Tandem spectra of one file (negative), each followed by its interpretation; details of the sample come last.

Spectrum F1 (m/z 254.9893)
big peaks:
87.0075	142.9915 [C4F5-]	151.0166	170.9868	187.0003	194.9865 [C4HF6O2-]	212.0459	214.9930	217.8964
mid-size peaks:
92.9946 [C3F3-]	104.9944 [C4F3-]	131.0101 [C6H2F3-]	166.9917	190.9926 [C5HF6O-]
Assignment: Best ion formula, uncertain: C6H2F7O3-. A better scan would help confirm this. The spectrum may be mixed. Observed at 5.7 min. Collision energy 40.

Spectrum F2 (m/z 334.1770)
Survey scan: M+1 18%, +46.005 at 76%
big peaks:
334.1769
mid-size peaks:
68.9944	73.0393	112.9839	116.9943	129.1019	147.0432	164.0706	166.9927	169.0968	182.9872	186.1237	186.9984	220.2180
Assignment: Likely formula C17H25N3O4 ([M-H]-, ion C17H24N3O4-). Observed at 5.7 min. Collision energy 40.

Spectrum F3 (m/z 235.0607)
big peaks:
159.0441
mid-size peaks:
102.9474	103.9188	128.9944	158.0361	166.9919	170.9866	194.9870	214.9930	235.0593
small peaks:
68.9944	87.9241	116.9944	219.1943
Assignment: Composition C12H11O5-; not identified further. The spectrum may be mixed. Observed at 5.7 min. Collision energy 40.

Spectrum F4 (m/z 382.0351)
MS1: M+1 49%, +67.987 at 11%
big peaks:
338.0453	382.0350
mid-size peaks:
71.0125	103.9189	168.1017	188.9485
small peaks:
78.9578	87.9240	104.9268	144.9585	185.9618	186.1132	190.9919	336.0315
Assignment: Mass differences fit CO2 to 338.0453. No confident formula. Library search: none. Observed at 5.7 min. Collision energy 40.

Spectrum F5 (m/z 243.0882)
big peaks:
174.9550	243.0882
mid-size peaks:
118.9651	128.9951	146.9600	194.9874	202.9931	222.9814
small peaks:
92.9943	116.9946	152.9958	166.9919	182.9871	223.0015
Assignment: Best ion formula, uncertain: C12H11N4O2-. Much of the strong signal is not assigned to this ion. The spectrum may be mixed. Observed at 5.7 min. Collision energy 40.

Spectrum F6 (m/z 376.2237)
big peaks:
376.2239 [precursor]
mid-size peaks:
78.9578	116.0706 [C5H10NO2-]	130.0864 [C6H12NO2-]	164.0704 [C9H10NO2-]	167.0104	183.9124	209.0032	211.1451 [C11H19N2O2-]	228.1712 [C11H22N3O2-]	243.0882	244.0913
small peaks:
147.0440 [C9H7O2-]	239.9049
Assignment: Best ion formula, uncertain: C20H30N3O4-. The spectrum may be mixed. Observed at 5.7 min. Collision energy 40.
Structure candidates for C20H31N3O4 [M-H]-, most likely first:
Ile-Val-Phe, CCC(C)C(N)C(=O)NC(C(=O)NC(Cc1ccccc1)C(=O)O)C(C)C (0.15)
Val-Ile-Phe, CCC(C)C(NC(=O)C(N)C(C)C)C(=O)NC(Cc1ccccc1)C(=O)O (0.07)
Val-Leu-Phe, CC(C)CC(NC(=O)C(N)C(C)C)C(=O)NC(Cc1ccccc1)C(=O)O (0.05)
Leu-Val-Phe, CC(C)CC(N)C(=O)NC(C(=O)NC(Cc1ccccc1)C(=O)O)C(C)C (0.05)
not listed (0.68)

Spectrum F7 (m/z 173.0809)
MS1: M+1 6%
big peaks:
111.0803 [C7H11O-]	173.0810 [precursor]
small peaks:
57.0333	83.0490 [C5H7O-]	99.9244	104.9945	109.0645	112.0834	115.9193	116.9273	129.0908 [C7H13O2-]	131.0897	132.9894	152.9957
Assignment: Likely Suberic acid, O=C(O)CCCCCCC(=O)O (C8H14O4, [M-H]-). Likely class: Fatty Acyls. A better scan would help confirm this. Observed at 5.7 min. Collision energy 40.
Structure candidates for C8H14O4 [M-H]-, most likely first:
Suberic acid, O=C(O)CCCCCCC(=O)O (0.75)
not listed (0.25)

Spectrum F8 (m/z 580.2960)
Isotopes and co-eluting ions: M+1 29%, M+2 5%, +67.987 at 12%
big peaks:
580.2960 [precursor]
mid-size peaks:
318.1791	362.1693
small peaks:
128.0340 [C5H6NO3-]	149.0325 [C5H6N2NaO2-]	167.0427	180.1015 [C10H14NO2-]	217.0949	245.0888	336.1893	337.1491	380.1815	550.2874 [C24H41N5NaO8-]	562.2885
Assignment: Likely formula C25H45N5O9 ([M+Na-2H]-, ion C25H43N5NaO9-). Likely class: Carboxylic acids and derivatives. This ion alone may not settle the call. Observed at 5.7 min. Collision energy 40.

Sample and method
Sample origin: Edwardsiella tarda
Mass spectrometer: Agilent 6470A
Run details: medium: M9 minimal medium; strain: ATCC 15947; time: 5 h; material: Bacterial cells; treatment: exogenous L-arginine; chromatography: Normal phase; Agilent ZORBAX Eclipse Plus C18 (100 x 2.1 mm, 3.5 µm)
Data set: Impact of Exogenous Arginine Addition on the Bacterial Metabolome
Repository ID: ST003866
